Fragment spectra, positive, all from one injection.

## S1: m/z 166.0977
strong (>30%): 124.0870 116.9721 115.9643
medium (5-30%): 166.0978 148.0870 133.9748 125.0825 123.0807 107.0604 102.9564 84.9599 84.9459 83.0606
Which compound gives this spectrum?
C8H12N3O+; most likely C8H11N3O as [M+H]+. No structure assigned. RT = 8.5 min

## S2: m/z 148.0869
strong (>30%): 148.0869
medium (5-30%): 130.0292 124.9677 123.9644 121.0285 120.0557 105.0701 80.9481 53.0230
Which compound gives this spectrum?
Best ion formula, uncertain: C8H10N3+. RT = 8.5 min

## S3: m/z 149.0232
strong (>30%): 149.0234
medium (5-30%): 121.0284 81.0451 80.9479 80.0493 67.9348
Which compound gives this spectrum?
Best ion formula, uncertain: C8H5O3+. RT = 8.4 min

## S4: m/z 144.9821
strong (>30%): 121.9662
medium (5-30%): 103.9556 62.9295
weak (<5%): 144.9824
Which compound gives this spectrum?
Reads as inorganic or metal-containing ion. RT = 8.7 min

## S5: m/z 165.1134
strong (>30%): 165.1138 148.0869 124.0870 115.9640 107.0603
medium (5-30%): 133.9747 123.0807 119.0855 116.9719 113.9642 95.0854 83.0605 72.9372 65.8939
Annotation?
Best ion formula, uncertain: C8H13N4+. RT = 8.4 min

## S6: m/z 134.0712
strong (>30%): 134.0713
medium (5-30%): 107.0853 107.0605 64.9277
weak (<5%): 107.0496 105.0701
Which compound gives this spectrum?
C7H8N3+; most likely C7H7N3 as [M+H]+. No structure assigned. RT = 8.6 min

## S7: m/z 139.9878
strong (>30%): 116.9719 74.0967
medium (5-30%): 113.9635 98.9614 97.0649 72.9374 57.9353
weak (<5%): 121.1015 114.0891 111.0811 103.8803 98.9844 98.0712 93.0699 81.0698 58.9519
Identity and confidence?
Reads as inorganic or metal-containing ion. This scan alone may not settle the call. RT = 8.8 min

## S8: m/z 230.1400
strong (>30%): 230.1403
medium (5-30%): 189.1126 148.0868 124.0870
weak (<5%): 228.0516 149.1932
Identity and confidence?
Best ion formula, uncertain: C12H16N5+. RT = 8.6 min.
Peak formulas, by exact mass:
- 230.1403 precursor
- 148.0868 C8H10N3+ (C4H6N2 lost)
- 124.0870 C6H10N3+ (C6H6N2 lost)

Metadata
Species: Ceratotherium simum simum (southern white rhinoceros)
Acquired on: Q Exactive
Material: feces
Method: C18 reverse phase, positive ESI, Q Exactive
Sex: female
Latitude and longitude as deposited: 32.88 N, 117.23 W
Extract: methanol-water (1:1)
Setting: zoo
Health: healthy
Title: SD Zoo - Rhino fecal samples 2019
MassIVE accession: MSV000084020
